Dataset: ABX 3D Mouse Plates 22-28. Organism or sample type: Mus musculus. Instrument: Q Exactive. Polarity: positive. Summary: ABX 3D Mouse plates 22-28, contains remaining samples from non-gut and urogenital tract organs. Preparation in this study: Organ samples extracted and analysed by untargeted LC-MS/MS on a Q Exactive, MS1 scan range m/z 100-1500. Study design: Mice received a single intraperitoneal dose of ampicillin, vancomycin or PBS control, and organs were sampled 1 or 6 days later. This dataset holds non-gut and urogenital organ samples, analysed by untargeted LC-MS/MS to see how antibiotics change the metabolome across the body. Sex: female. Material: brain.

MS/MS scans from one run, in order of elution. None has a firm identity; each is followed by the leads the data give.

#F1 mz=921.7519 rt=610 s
767.7921 = 71
319.2244 = 315 C18H32NaO3+
317.2085 = 1000 C18H30NaO3+
121.1013 = 88 C9H13+
109.1013 = 94 C8H13+
97.1015 = 92 C7H13+
95.0854 = 256 C7H11+
83.0859 = 79 C6H11+
81.0703 = 212 C6H9+
71.0858 = 78 C5H11+
69.0702 = 272 C5H9+
67.0545 = 209 C5H7+
57.0704 = 94 C4H9+
55.0548 = 74 C4H7+
Identity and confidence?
Best ion formula, uncertain: C57H102NaO7+.

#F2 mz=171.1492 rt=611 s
171.1493 = 1000 precursor
116.9718 = 67
89.0710 = 799 C3H9N2O+
87.9762 = 50
84.0138 = 45
83.0857 = 114 C6H11+
72.0447 = 588 C3H6NO+
68.0599 = 47
Which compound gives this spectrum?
C9H19N2O+; most likely C9H18N2O as [M+H]+. No structure assigned.
Possible structures for C9H18N2O [M+H]+ (probability): 3-Cyclohexyl-1,1-dimethylurea, CN(C)C(=O)NC1CCCCC1: 19%; something else: 81%

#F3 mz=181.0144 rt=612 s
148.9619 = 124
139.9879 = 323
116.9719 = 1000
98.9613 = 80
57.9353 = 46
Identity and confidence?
Reads as inorganic or metal-containing ion.

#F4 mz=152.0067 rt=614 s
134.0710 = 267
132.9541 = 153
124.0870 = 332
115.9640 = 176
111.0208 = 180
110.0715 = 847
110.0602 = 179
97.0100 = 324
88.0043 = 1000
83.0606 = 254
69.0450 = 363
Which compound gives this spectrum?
Unassigned.

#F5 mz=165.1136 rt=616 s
165.1139 = 863 precursor
148.0871 = 501 C8H10N3+
147.0920 = 58
133.9747 = 221
125.0823 = 93 C5H9N4+
124.0869 = 955 C6H10N3+
123.0916 = 49 C7H11N2+
116.9722 = 423
115.9643 = 1000
107.0606 = 80 C6H7N2+
84.9458 = 64
83.0606 = 600 C4H7N2+
78.9013 = 48
Which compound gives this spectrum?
Best ion formula, uncertain: C8H13N4+.

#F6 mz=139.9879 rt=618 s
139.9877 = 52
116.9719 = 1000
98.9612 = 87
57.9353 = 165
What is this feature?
Reads as inorganic or metal-containing ion.

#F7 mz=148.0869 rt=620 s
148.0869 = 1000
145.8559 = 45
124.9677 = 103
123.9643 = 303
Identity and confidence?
Composition C8H10N3+; not identified further. This scan alone may not settle the call.

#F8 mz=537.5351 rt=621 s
407.1239 = 63
310.0922 = 47
299.3052 = 200 C18H39N2O+
282.2789 = 1000 C18H36NO+
281.2944 = 241 C18H37N2+
166.9094 = 45
Identity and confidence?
[M+H]+ of C34H68N2O2; probably N-[2-(hexadecanoylamino)ethyl]hexadecanamide, CCCCCCCCCCCCCCCC(=O)NCCNC(=O)CCCCCCCCCCCCCCC or a near isomer.
Possible structures for C34H68N2O2 [M+H]+ (probability): N-[2-(hexadecanoylamino)ethyl]hexadecanamide, CCCCCCCCCCCCCCCC(=O)NCCNC(=O)CCCCCCCCCCCCCCC: 72%; 2-hexyl-N-[2-(2-hexyldecanoylamino)ethyl]decanamide, CCCCCCCCC(CCCCCC)C(=O)NCCNC(=O)C(CCCCCC)CCCCCCCC: 4%; something else: 24%

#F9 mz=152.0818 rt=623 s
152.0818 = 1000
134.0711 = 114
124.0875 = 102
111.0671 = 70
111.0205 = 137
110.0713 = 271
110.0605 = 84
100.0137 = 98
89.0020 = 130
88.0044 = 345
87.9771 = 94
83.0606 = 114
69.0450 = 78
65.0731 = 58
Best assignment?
C7H10N3O+; most likely C7H9N3O as [M+H]+. No structure assigned.

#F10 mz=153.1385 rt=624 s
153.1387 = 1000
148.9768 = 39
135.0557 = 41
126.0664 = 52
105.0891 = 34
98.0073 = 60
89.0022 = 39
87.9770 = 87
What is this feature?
Best ion formula, uncertain: C9H17N2+. This scan alone may not settle the call.

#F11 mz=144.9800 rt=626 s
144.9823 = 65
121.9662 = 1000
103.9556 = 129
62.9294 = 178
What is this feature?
Reads as inorganic or metal-containing ion. This scan alone may not settle the call.

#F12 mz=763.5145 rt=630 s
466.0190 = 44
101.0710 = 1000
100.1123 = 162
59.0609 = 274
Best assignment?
Low-mass fragments fit 101.0710 C4H9N2O+, 100.1123 C6H14N+, 59.0609 C2H7N2+.

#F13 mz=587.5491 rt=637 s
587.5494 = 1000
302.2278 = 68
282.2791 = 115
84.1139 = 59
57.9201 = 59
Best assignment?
Composition C36H72N2NaO2+; not identified further. Another ion of the same compound would help confirm this.

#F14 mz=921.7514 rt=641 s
653.7956 = 71
521.7778 = 80
319.2242 = 339 C18H32NaO3+
317.2086 = 1000 C18H30NaO3+
245.7839 = 71
119.1549 = 63
95.0853 = 65 C7H11+
93.0701 = 71 C7H9+
83.0856 = 64 C6H11+
81.0700 = 241 C6H9+
69.0702 = 116 C5H9+
67.0546 = 117 C5H7+
57.0704 = 121 C4H9+
Identity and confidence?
Best ion formula, uncertain: C57H102NaO7+.

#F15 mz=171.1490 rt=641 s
171.1494 = 1000 precursor
130.1230 = 55 C7H16NO+
128.1334 = 51
116.9715 = 71
89.0710 = 925 C3H9N2O+
87.9768 = 113
83.0857 = 262 C6H11+
72.0447 = 553 C3H6NO+
What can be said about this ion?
C9H19N2O+; most likely C9H18N2O as [M+H]+. No structure assigned.
Possible structures for C9H18N2O [M+H]+ (probability): 3-Cyclohexyl-1,1-dimethylurea, CN(C)C(=O)NC1CCCCC1: 19%; something else: 81%

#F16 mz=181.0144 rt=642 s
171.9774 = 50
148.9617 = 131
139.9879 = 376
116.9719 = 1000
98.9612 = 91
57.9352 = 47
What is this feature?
Reads as inorganic or metal-containing ion.

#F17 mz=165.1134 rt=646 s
165.1137 = 1000 precursor
156.7994 = 37
148.0869 = 643 C8H10N3+
133.9749 = 139
125.0823 = 68 C5H9N4+
125.0711 = 48
124.0870 = 733 C6H10N3+
124.0508 = 42
123.0917 = 54 C7H11N2+
116.9722 = 261
115.9641 = 718
107.0603 = 168 C6H7N2+
83.0605 = 608 C4H7N2+
59.0609 = 37 C2H7N2+
What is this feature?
Best ion formula, uncertain: C8H13N4+.

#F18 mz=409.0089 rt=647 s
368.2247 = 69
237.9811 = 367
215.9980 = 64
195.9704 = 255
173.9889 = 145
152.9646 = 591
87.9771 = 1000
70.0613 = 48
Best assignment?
Reads as inorganic or metal-containing ion.

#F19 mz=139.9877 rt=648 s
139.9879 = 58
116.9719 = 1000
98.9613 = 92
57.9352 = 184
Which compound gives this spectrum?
Reads as inorganic or metal-containing ion.

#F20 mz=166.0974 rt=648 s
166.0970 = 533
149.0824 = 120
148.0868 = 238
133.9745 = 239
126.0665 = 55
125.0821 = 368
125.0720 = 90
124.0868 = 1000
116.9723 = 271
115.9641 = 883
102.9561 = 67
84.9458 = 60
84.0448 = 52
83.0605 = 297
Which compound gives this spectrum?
Composition C8H12N3O+; not identified further. This scan alone may not settle the call.

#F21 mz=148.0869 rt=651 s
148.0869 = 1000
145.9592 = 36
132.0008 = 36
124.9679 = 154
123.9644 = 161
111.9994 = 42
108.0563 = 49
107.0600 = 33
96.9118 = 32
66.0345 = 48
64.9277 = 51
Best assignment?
Best ion formula, uncertain: C8H10N3+.

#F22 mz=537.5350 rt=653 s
299.3065 = 298 C18H39N2O+
282.2790 = 1000 C18H36NO+
281.2953 = 358 C18H37N2+
159.0272 = 68
Identity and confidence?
[M+H]+ of C34H68N2O2; probably N-[2-(hexadecanoylamino)ethyl]hexadecanamide, CCCCCCCCCCCCCCCC(=O)NCCNC(=O)CCCCCCCCCCCCCCC or a near isomer.
Possible structures for C34H68N2O2 [M+H]+ (probability): N-[2-(hexadecanoylamino)ethyl]hexadecanamide, CCCCCCCCCCCCCCCC(=O)NCCNC(=O)CCCCCCCCCCCCCCC: 73%; 2-hexyl-N-[2-(2-hexyldecanoylamino)ethyl]decanamide, CCCCCCCCC(CCCCCC)C(=O)NCCNC(=O)C(CCCCCC)CCCCCCCC: 4%; something else: 23%

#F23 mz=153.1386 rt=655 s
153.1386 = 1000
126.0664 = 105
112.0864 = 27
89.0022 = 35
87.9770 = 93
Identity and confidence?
Best ion formula, uncertain: C9H17N2+. This scan alone may not settle the call.

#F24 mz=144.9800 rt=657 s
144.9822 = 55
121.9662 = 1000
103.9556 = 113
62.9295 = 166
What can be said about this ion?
Reads as inorganic or metal-containing ion. This scan alone may not settle the call.

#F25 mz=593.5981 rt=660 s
473.8061 = 44
408.0238 = 41
327.3362 = 171 C20H43N2O+
311.3137 = 73
310.3099 = 1000 C20H40NO+
309.3254 = 201 C20H41N2+
299.7702 = 42
What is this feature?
[M+H]+ of C38H76N2O2; probably CCCCCCCCCCCCCCCCCC(=O)NCCNC(=O)CCCCCCCCCCCCCCCCC or a near isomer.
Possible structures for C38H76N2O2 [M+H]+ (probability): CCCCCCCCCCCCCCCCCC(=O)NCCNC(=O)CCCCCCCCCCCCCCCCC: 75%; something else: 25%

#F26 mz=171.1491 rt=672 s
171.1496 = 1000 precursor
116.9717 = 84
89.0710 = 805 C3H9N2O+
83.0856 = 74 C6H11+
72.0448 = 574 C3H6NO+
70.0547 = 49
Which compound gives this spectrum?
Tentatively 3-Cyclohexyl-1,1-dimethylurea, CN(C)C(=O)NC1CCCCC1 (C9H18N2O, [M+H]+).
Possible structures for C9H18N2O [M+H]+ (probability): 3-Cyclohexyl-1,1-dimethylurea, CN(C)C(=O)NC1CCCCC1: 66%; something else: 34%

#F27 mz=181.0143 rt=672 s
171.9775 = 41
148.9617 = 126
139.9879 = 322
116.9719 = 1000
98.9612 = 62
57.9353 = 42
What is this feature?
Reads as inorganic or metal-containing ion.

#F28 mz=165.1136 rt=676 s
165.1136 = 1000 precursor
149.0917 = 39
148.0870 = 558 C8H10N3+
133.9747 = 191
133.8342 = 35
125.0823 = 202 C5H9N4+
125.0706 = 43
124.0871 = 752 C6H10N3+
123.0916 = 56 C7H11N2+
116.9722 = 258
115.9640 = 755
107.0602 = 213 C6H7N2+
83.0605 = 554 C4H7N2+
59.0607 = 40 C2H7N2+
What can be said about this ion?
Best ion formula, uncertain: C8H13N4+.

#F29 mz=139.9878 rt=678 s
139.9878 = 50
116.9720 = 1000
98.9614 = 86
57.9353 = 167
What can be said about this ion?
Reads as inorganic or metal-containing ion.
